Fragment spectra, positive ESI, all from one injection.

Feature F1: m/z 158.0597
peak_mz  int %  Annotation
68.880  7
68.886  6
68.896  9
68.908  5
68.912  5
68.915  5
68.920  5
68.932  5
68.936  5
70.921  6
128.011  4
128.036  7
128.077  6
128.087  5
128.132  5
130.065  100  C9H8N+ (loss of CO)
140.071  5
141.000  11
Annotation: Ion formula probably C10H8NO+. It comes off at 1.6 min.

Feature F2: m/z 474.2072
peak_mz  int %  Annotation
127.989  7
127.997  12  C4H2NO4+
128.041  8
128.074  10
128.107  8  C7H14NO+
143.036  12
191.176  8
191.193  13
191.771  11
199.822  7
262.926  9
280.165  20
298.175  100
316.345  7
341.422  34
343.415  12
353.212  7
467.423  22
Annotation: C23H33NNaO8+; most likely C23H33NO8 as [M+Na]+. No structure assigned. A better scan would help confirm this. It comes off at 2.6 min.

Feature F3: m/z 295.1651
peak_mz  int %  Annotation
100.075  18  C5H10NO+ (loss of C10H13NO3)
127.956  8
127.966  7
127.981  10
127.988  7
127.999  9
128.011  10
128.043  6
128.055  9
128.072  7
128.103  8
143.034  12
169.133  100  C9H17N2O+ (loss of C6H6O3)
191.150  6
191.175  14
191.206  10
199.824  10
262.920  10
Annotation: C15H23N2O4+; most likely C15H22N2O4 as [M+H]+. No structure assigned. It comes off at 3.5 min.

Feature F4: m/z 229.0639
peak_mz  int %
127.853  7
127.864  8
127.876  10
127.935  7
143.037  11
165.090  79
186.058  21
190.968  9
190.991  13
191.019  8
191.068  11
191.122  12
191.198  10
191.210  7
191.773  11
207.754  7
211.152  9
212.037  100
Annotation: Ion formula probably C9H13N2O3S+. Some main peaks are unassigned, so the spectrum may be mixed. It comes off at 4.8 min.

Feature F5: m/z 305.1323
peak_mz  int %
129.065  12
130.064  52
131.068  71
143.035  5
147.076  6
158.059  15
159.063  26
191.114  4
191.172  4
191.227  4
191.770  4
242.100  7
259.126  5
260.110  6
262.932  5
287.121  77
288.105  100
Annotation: Ion formula probably C15H18N3O4+. What was isolated is the M+1 isotope of that ion. It comes off at 5.2 min.

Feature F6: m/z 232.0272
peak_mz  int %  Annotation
68.882  5
70.921  4
110.060  8  C6H8NO+ (loss of C2H2O4S)
127.880  4
127.890  6
127.919  6
127.973  4
143.031  6
152.070  100  C8H10NO2+ (loss of SO3)
191.077  8
191.128  5
191.152  4
191.171  4
191.194  5
Annotation: [M+H]+ of C8H9NO5S; best candidate, uncertain: Paracetamol sulfate, CC(=O)Nc1ccc(OS(=O)(=O)O)cc1. It comes off at 5.2 min.
Chance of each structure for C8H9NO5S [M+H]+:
- Paracetamol sulfate, CC(=O)Nc1ccc(OS(=O)(=O)O)cc1 (0.61)
- acetyl-(4-hydroxyphenyl)sulfamic acid, CC(=O)N(c1ccc(O)cc1)S(=O)(=O)O (0.08)
- other (0.31)

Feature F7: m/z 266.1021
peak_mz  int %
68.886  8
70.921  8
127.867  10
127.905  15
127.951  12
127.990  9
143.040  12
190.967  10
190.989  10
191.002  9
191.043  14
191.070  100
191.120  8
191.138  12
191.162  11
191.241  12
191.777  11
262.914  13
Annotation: Ion formula probably C13H16NO5+. Some main peaks are unassigned, so the spectrum may be mixed. It comes off at 6.1 min.

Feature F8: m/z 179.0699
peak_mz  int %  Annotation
68.879  4
68.889  4
127.851  5
127.899  7
127.905  7
127.923  6
127.957  5
127.990  5
128.004  8
128.047  4
143.029  5
143.039  4
149.059  100  C9H9O2+ (loss of CH2O)
Annotation: C10H11O3+; most likely C10H10O3 as [M+H]+. No structure assigned. It comes off at 6.7 min.

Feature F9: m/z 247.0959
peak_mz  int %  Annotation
70.921  9
127.908  11
127.961  10
128.004  7
143.029  9
151.075  55  C9H11O2+ (loss of C5H4O2)
173.064  10
179.070  98  C10H11O3+ (loss of C4H4O)
191.009  8
191.025  10
191.060  13
191.109  7
191.134  9
191.154  8
191.176  9
191.234  7
203.106  19  C13H15O2+ (loss of CO2)
229.122  100
Annotation: Ion formula probably C14H15O4+. It comes off at 6.7 min.

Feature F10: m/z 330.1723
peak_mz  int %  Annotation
109.101  97  C8H13+
127.111  54  C8H15O+
127.999  5
143.023  6
145.049  9  C6H9O4+ (loss of C10H19NS)
151.112  4  C10H15O+ (loss of C6H13NO3S)
169.122  23  C10H17O2+ (loss of C6H11NO2S)
187.132  17  C10H19O3+ (loss of C6H9NOS)
190.990  21
191.045  7
191.072  7  C8H15O3S+ (loss of C8H13NO)
191.106  4  C12H15O2+ (loss of C4H13NO2S)
191.163  5  C10H23O3+ (loss of C6H5NOS)
191.201  8
217.085  5
253.143  5  C14H21O4+ (loss of C2H7NS)
271.153  100
313.146  9  C16H25O4S+ (loss of NH3)
Annotation: Ion formula probably C16H28NO4S+. A better scan would help confirm this. It comes off at 6.7 min.

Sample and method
Organism or sample type: Homo sapiens
Instrument: LTQ Orbitrap
Study design: Postprandial urine metabolomics in a randomized, single-blinded, two-arm trial of bilberry (Vaccinium myrtillus) and blueberry (Vaccinium corymbosum) supplements. Urine was collected at baseline and several times after intake to follow metabolite kinetics. The data were used to test feature-based molecular networking with nutrition-specific spectral libraries.
Run details: material: urine; time: 0 min; treatment: blueberry (Vaccinium corymbosum) supplement; method: positive ionization, DDA, LTQ Orbitrap
Study: FBMN Bilberry Blueberry Intervention Human Trial Urine
